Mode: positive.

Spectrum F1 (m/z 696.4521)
strong (>30%): 696.4570 [C35H62N5O9+ (precursor)]
medium (5-30%): 405.2302 [C17H33N4O7+] 419.2497 565.3580 678.4448 [C35H60N5O8+]
weak (<5%): 60.0425 86.0937 152.1021 [C4H14N3O3+] 201.1259 [C14H17O+] 270.1452 [C12H20N3O4+] 274.1435 [C16H20NO3+] 276.0551 278.2076 [C12H28N3O4+] 318.1966 [C21H24N3+] 319.2187 330.2745 [C17H36N3O3+] 332.2168 [C15H30N3O5+] 333.2170 353.1786 378.2693 [C16H36N5O5+] 379.2511 383.2387 416.2529 420.2447 434.2590 [C18H36N5O7+] 448.2783 453.2686 [C22H37N4O6+] 502.2906 522.4063 547.3487 548.3483 566.3579 566.3824 [C30H52N3O7+] 584.3792 660.4549 679.4412
Annotation?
Ion formula probably C35H62N5O9+. (p = 0.57). Observed at 2.5 min.
Chance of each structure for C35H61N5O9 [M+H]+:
- Stephensiolide J, CCCCCCCCC=CCCCC(=O)NC1C(=O)NC(CO)C(=O)NC(CO)C(=O)NC(C(C)C)C(=O)NC(C(C)CC)C(=O)OC1C 24%
- not listed 76%

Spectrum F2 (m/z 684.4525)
strong (>30%): 86.0960 [C5H12N+] 353.2399 419.2497 684.4529 [C34H62N5O9+ (precursor)]
medium (5-30%): 60.0428 74.0564 87.0961 201.1235 [C9H17N2O3+] 202.1343 [C12H16N3+] 245.1874 266.2084 270.1454 288.1514 294.2406 314.2008 [C10H28N5O6+] 332.2259 [C14H30N5O4+] 335.2283 [C14H31N4O5+] 394.2744 404.2568 [C22H34N3O4+] 405.2390 [C22H33N2O5+] 420.2566 422.2652 [C22H36N3O5+] 423.2689 424.2676 440.2722 441.2714 [C21H37N4O6+] 457.2933 [C23H41N2O7+] 458.2738 [C23H40NO8+] 458.3130 535.3397 [C29H47N2O7+] 536.3468 537.3443 553.3602 571.3715 648.4327 [C34H58N5O7+] 666.4487
Identity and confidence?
Ion formula probably C34H62N5O9+. (p = 0.58). Observed at 2.5 min.
Chance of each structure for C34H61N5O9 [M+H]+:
- Stephensiolide K, CCCCCCCCCCCC(=O)NC1C(=O)NC(CO)C(=O)NC(CO)C(=O)NC(C(C)CC)C(=O)NC(C(C)CC)C(=O)OC1C 37%
- CCCCCCCCC1OC(=O)CN=C(O)C(C(C)O)N=C(O)C(CO)N=C(O)C(C(C)CC)N=C(O)C(CC(C)C)N(C)C(=O)C1C 8%
- not listed 55%

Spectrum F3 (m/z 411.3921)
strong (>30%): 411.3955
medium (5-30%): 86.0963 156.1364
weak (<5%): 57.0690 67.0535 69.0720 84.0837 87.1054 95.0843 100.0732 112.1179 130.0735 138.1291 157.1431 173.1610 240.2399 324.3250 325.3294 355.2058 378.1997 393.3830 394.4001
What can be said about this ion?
Neutral losses: H2O to 393.3830. Candidate ion formulas, none certain: C25H51N2O2+ (53% of fragment height). If right, neutral C25H50N2O2, [M+H]+. If C25H51N2O2+: fragment formulas: 393.3830 C25H49N2O+, 324.3250 C21H42NO+, 156.1364 C9H18NO+, 95.0843 C7H11+, 86.0963 C5H12N+, 67.0535 C5H7+, 57.0690 C4H9+. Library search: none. Observed at 2.6 min.

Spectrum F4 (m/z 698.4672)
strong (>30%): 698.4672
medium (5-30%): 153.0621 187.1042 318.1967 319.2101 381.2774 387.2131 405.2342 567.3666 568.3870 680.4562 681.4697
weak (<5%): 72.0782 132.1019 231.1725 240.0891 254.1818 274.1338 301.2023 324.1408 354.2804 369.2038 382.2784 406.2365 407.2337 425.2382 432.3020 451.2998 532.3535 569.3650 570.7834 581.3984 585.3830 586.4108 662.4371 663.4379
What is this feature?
Neutral losses: H2O to 680.4562. No formula scored well. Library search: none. Observed at 2.6 min.

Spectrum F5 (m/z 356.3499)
strong (>30%): 55.0540 [C4H7+] 70.0651 [C4H8N+] 88.0752 [C4H10NO+]
medium (5-30%): 57.0676 58.0628 69.0701 [C5H9+] 71.0864 [C5H11+] 74.0569 83.0854 [C6H11+] 84.0881 86.0954 [C5H12N+] 89.0750 97.1021 [C7H13+] 102.0894 [C5H12NO+] 106.0847 [C4H12NO2+]
weak (<5%): 56.0560 60.0417 61.0450 67.9041 72.0692 73.0493 95.0889 155.1593 209.2066
Identity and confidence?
Tentatively n-oleyldiethanolamine, CCCCCCCCC=CCCCCCCCCN(CCO)CCO or a related isomer (C22H45NO2, [M+H]+). (p = 0.69). Observed at 2.6 min.
Chance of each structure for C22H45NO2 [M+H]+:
- n-oleyldiethanolamine, CCCCCCCCC=CCCCCCCCCN(CCO)CCO 69%
- not listed 31%

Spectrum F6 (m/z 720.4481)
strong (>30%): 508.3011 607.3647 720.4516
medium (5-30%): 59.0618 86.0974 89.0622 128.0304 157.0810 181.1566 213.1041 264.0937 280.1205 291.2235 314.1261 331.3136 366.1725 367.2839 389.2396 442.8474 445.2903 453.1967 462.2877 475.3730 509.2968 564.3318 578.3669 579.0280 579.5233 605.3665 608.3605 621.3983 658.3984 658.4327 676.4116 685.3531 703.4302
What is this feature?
By mass alone: 86.0974 C5H12N+, 59.0618 C2H7N2+. No formula scored well. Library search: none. Observed at 2.6 min.

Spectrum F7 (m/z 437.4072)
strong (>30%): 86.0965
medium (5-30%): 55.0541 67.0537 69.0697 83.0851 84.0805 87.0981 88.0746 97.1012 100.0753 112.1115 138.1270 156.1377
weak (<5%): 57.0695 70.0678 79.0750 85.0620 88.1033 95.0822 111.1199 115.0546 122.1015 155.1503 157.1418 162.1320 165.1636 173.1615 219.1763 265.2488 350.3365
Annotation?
By mass alone: 112.1115 C7H14N+, 97.1012 C7H13+, 88.0746 C4H10NO+, 86.0965 C5H12N+, 84.0805 C5H10N+, 83.0851 C6H11+, 69.0697 C5H9+, 55.0541 C4H7+. Commonly read as 86.0965 (leucine or isoleucine immonium), 84.0805 (lysine or pipecolate immonium), though other structures fit. Candidate ion formulas, none certain: C27H53N2O2+ (76% of fragment height). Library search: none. Observed at 2.7 min.

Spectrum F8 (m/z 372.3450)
strong (>30%): 312.3242 [C20H42NO+] 372.3472 [C22H46NO3+ (precursor)]
medium (5-30%): 87.0445 [C4H7O2+] 286.3134
weak (<5%): 88.0771 88.8870 136.0638 269.3018 283.2720 287.3250 289.2064 310.3413 312.3653 313.3309 313.8242 314.3424 [C20H44NO+] 328.1621 343.2779 357.3270 363.7193
Identity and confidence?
Ion formula probably C22H46NO3+. A better scan would help confirm this. (p = 0.75). Observed at 2.7 min.

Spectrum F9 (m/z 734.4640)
strong (>30%): 57.0694 [C4H9+] 734.4607 [C36H65N5NaO9+ (precursor)]
medium (5-30%): 69.0666 85.1012 [C6H13+] 95.0879 97.1006 [C7H13+] 109.0982 116.0449 [C3H6N3O2+] 151.1503 198.9786 242.0801 273.1792 288.0582 356.1189 357.2342 467.2330 490.3210 508.2940 514.3290 [C25H49NNaO8+] 526.3059 537.1849 537.3047 547.0142 548.6183 559.3429 575.3876 613.3943 621.4065 622.3854 645.3915 688.4366 689.4246 690.4330
weak (<5%): 372.1812 623.3662 703.3947
What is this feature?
Ion formula probably C36H65N5NaO9+. A better scan would help confirm this. (p = 0.80). Observed at 2.7 min.

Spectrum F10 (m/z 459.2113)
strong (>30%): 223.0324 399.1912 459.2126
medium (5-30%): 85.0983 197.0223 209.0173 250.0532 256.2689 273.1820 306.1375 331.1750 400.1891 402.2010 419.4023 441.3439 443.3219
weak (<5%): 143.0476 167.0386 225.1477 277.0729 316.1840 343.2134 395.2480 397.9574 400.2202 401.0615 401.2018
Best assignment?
Ion formula probably C27H32NaO5+. This ion alone may not settle the call. Observed at 2.8 min.

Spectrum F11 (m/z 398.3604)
strong (>30%): 55.0551 [C4H7+] 87.0434 [C4H7O2+]
medium (5-30%): 57.0692 [C4H9+] 58.0638 [C3H8N+] 69.0686 [C5H9+] 70.0664 [C4H8N+] 71.0881 73.0255 81.0684 [C6H9+] 83.0835 88.0465 88.0745 [C4H10NO+] 102.0899 [C5H12NO+] 118.0635 [C8H8N+] 310.3026 338.3329 338.3497
weak (<5%): 74.0597 85.0620 95.0850 [C7H11+] 133.0988 134.0580 150.0544 186.1696 228.2217 242.1306 284.2862 297.1484
What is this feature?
Composition C24H48NO3+; not identified further. Likely class: Fatty Acyls. A better scan would help confirm this. (p = 0.92). Observed at 2.8 min.
Chance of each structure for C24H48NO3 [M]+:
- CCCCCCCCC=CCCCCCCCC(=O)OCC[N+](C)(C)CCO 37%
- not listed 63%

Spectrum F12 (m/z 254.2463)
strong (>30%): 70.0659 [C4H8N+] 254.2465 [C16H32NO+ (precursor)]
medium (5-30%): 56.0497 [C3H6N+] 67.0518 69.0700 [C5H9+] 71.0718 72.0821 [C4H10N+] 84.0829 98.0934 100.0716 110.0914 111.0965 112.1125 [C7H14N+] 200.1165 226.2503 [C15H32N+] 236.2325 236.2885 237.2357
weak (<5%): 71.0310 71.0456 81.0710 [C6H9+] 83.0839 [C6H11+] 88.0739 [C4H10NO+] 95.0834 96.0832 97.1036 109.0995 [C8H13+] 123.1134 136.1117 [C9H14N+] 140.1550 182.1850 184.2014 185.2072 195.1096 234.2145 236.9370
What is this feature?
Likely formula C16H31NO ([M+H]+, ion C16H32NO+). (p = 0.76). Observed at 2.8 min.

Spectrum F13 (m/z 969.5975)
strong (>30%): 496.2993 497.2954 497.3239
medium (5-30%): 350.2632 [C19H37NNaO3+] 416.1789 496.5117 496.5957 497.6840 498.0613 573.9270 802.9902
weak (<5%): 904.4827 915.9371
Which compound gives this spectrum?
Likely formula C28H44NO3P ([2M+Na]+, ion C56H88N2NaO6P2+). This ion alone may not settle the call. (p = 0.70). Observed at 3.0 min.

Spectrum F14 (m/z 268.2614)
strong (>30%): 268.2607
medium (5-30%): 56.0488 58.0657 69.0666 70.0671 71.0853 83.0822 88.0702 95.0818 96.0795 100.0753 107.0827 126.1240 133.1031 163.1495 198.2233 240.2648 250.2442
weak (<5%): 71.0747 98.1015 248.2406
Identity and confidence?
By mass alone: 71.0853 C5H11+, 58.0657 C3H8N+, 56.0488 C3H6N+. No formula scored well. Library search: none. Observed at 3.0 min.

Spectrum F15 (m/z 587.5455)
strong (>30%): 587.5491 [C36H72N2NaO2+ (precursor)]
weak (<5%): 111.1161 [C8H15+] 519.2399
Annotation?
Tentatively N-[2-(hexadecanoylamino)ethyl]octadecanamide, CCCCCCCCCCCCCCCCCC(=O)NCCNC(=O)CCCCCCCCCCCCCCC or a related isomer (C36H72N2O2, [M+Na]+). This ion alone may not settle the call. (p = 0.69). Observed at 3.0 min.

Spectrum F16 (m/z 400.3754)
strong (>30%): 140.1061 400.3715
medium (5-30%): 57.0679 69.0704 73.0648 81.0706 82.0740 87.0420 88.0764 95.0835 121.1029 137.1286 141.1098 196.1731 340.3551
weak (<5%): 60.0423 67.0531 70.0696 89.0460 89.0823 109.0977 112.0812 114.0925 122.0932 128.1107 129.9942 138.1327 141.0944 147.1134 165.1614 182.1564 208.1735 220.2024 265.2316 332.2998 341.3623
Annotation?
Neutral losses: C2H4O2 to 340.3551. By mass alone: 114.0925 C6H12NO+, 88.0764 C4H10NO+, 81.0706 C6H9+, 69.0704 C5H9+. Candidate ion formulas, none certain: C24H50NO3+ (52% of fragment height). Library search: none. Observed at 3.2 min.

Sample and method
Sample origin: Antarctic bacteria
MS platform: Agilent QTOF
Sample: medium: YES; treatment: sodium nitroprusside (SNP)
Data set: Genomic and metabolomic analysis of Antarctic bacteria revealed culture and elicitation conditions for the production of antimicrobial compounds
Keywords: Metabolome, Antarctic, Bacteria
